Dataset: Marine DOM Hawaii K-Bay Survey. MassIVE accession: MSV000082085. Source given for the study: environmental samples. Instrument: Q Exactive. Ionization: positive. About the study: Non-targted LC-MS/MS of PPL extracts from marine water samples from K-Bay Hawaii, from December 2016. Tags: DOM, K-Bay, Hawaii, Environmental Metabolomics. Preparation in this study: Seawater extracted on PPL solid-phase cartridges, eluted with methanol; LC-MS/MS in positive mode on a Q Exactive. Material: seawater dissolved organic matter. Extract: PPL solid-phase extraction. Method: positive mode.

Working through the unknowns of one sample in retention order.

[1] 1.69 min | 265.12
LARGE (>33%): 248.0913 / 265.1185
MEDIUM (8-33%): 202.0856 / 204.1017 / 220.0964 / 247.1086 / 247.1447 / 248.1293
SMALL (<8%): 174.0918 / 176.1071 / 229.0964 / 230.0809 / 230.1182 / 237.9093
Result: Reads as calcium adduct ion (CaC10H22N2O2Na+).

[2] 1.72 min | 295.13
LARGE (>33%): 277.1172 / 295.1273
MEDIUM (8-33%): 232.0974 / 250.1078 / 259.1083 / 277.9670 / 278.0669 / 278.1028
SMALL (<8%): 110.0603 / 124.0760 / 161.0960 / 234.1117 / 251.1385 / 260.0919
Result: Reads as calcium adduct ion (CaC11H24N2O3Na+).

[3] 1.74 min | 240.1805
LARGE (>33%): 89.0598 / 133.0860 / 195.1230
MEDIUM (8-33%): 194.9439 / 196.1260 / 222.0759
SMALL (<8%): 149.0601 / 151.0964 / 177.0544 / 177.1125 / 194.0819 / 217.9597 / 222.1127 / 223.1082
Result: Unassigned.

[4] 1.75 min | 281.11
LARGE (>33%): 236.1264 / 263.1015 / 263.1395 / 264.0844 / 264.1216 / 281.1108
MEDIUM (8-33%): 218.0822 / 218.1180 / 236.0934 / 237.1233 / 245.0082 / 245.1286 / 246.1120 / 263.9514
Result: Unassigned.

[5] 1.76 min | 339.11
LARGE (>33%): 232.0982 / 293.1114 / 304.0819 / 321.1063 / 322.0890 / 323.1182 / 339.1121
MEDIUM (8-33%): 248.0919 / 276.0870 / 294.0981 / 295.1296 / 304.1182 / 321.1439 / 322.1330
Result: Unknown.

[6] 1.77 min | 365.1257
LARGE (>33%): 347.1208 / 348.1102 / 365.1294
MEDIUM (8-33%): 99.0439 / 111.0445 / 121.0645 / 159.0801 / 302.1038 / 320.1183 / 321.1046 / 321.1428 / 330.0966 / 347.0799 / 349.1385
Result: Low-mass fragments fit 111.0445 C6H7O2+.

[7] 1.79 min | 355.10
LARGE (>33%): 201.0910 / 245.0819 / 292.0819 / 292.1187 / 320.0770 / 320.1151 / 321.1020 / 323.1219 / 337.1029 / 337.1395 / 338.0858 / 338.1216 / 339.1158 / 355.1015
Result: Reads as metal adduct ion.

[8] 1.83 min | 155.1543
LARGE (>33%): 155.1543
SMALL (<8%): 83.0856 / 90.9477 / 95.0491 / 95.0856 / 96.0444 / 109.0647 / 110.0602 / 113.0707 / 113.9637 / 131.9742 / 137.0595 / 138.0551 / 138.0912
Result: Low-mass fragments fit 95.0856 C7H11+, 83.0856 C6H11+.

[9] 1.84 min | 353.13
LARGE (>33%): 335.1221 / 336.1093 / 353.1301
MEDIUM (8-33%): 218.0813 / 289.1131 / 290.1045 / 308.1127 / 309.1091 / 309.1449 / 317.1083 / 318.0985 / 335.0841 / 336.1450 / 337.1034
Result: No annotation.

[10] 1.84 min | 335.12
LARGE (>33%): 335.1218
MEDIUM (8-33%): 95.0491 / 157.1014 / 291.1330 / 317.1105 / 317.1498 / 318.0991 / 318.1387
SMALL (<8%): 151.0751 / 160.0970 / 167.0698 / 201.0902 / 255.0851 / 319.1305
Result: Low-mass fragments fit 160.0970 C7H14NO3+, 157.1014 C12H13+, 95.0491 C6H7O+.

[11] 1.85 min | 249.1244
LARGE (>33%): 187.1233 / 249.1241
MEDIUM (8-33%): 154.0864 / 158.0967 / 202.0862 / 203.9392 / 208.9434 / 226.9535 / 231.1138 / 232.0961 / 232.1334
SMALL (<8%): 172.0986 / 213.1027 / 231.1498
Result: Low-mass fragments fit 158.0967 C11H12N+, 154.0864 C8H12NO2+.

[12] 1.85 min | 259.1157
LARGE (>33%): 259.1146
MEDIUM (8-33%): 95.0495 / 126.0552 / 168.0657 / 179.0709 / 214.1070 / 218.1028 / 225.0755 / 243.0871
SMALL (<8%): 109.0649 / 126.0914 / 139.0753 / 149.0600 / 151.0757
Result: Low-mass fragments fit 126.0914 C7H12NO+, 126.0552 C6H8NO2+, 95.0495 C6H7O+.

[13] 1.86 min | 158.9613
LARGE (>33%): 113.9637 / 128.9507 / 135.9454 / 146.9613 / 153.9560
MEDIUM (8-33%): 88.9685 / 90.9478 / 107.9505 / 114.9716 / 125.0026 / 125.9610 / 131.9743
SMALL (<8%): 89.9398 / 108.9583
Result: Reads as inorganic or metal-containing ion.

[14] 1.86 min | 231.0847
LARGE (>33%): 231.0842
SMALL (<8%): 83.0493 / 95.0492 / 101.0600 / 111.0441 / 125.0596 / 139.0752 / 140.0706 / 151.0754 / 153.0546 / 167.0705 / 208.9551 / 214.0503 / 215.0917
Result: Low-mass fragments fit 101.0600 C5H9O2+, 95.0492 C6H7O+, 83.0493 C5H7O+.

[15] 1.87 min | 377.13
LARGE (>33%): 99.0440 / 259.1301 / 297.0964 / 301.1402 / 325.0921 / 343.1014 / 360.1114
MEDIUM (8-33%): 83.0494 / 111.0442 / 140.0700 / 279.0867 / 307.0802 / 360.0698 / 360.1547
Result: Low-mass fragments fit 111.0442 C6H7O2+, 99.0440 C5H7O2+, 83.0494 C5H7O+.

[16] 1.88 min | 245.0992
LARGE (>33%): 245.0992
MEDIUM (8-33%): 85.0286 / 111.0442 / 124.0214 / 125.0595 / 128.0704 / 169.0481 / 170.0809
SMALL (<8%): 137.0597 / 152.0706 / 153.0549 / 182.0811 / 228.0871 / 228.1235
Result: Not annotated.

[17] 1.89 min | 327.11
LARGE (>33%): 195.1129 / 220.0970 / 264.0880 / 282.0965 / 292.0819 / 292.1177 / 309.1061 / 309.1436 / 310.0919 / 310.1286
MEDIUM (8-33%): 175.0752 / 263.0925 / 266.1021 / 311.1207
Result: Unknown.

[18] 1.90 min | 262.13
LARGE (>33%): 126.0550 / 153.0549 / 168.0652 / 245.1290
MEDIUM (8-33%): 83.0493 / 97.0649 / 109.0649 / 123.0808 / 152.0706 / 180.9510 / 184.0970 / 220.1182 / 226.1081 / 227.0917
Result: Low-mass fragments fit 126.0550 C6H8NO2+, 109.0649 C7H9O+, 97.0649 C6H9O+.

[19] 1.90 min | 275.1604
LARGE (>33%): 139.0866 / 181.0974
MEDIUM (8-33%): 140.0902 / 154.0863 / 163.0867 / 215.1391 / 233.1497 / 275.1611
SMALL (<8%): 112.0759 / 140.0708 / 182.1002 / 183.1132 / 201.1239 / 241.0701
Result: Low-mass fragments fit 154.0863 C8H12NO2+, 140.0708 C7H10NO2+, 139.0866 C7H11N2O+.

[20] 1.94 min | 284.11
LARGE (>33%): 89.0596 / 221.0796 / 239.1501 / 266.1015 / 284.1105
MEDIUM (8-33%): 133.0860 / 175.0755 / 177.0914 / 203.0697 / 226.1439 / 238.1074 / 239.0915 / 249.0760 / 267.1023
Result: Low-mass fragments fit 133.0860 C6H13O3+, 89.0596 C4H9O2+.

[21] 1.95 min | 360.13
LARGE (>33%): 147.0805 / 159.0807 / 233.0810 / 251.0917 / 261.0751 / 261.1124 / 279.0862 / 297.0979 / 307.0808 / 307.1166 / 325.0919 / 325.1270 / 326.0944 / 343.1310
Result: Unknown.

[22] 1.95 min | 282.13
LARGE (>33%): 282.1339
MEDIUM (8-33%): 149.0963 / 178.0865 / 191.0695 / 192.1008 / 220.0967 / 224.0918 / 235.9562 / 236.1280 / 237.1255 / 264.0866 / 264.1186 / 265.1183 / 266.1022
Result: Unknown.

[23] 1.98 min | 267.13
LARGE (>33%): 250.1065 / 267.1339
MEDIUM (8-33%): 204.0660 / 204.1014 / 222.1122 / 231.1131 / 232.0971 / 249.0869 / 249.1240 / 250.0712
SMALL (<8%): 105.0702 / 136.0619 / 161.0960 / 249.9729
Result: Reads as calcium adduct ion (CaC10H27O3S+).

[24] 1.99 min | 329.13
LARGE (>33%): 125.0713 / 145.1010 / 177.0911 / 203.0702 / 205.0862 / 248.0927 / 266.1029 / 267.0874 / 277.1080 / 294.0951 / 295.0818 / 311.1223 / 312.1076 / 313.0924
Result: Low-mass fragments fit 145.1010 C11H13+, 125.0713 C6H9N2O+.

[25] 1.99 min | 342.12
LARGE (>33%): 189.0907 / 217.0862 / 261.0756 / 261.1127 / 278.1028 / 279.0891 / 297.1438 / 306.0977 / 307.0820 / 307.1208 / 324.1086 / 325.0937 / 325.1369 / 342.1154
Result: Reads as calcium adduct ion (CaC12H22N4O5+).

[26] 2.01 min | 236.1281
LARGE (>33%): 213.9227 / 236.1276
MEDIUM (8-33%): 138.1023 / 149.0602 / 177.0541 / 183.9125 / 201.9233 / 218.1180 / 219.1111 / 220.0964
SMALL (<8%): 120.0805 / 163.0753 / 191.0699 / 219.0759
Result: Low-mass fragments fit 120.0805 C8H10N+.

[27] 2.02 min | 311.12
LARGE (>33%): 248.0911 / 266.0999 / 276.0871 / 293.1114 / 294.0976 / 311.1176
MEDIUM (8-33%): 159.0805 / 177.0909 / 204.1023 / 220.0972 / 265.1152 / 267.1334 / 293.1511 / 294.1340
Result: Not annotated.

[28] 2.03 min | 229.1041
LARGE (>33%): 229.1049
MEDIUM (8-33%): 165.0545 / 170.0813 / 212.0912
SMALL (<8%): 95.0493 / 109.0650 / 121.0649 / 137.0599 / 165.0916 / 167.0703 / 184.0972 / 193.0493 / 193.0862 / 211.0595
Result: Low-mass fragments fit 170.0813 C8H12NO3+.

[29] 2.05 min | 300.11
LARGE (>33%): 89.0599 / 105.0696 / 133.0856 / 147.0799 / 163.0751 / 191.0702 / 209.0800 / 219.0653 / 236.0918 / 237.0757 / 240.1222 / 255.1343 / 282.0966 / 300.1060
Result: Low-mass fragments fit 105.0696 C8H9+, 89.0599 C4H9O2+.
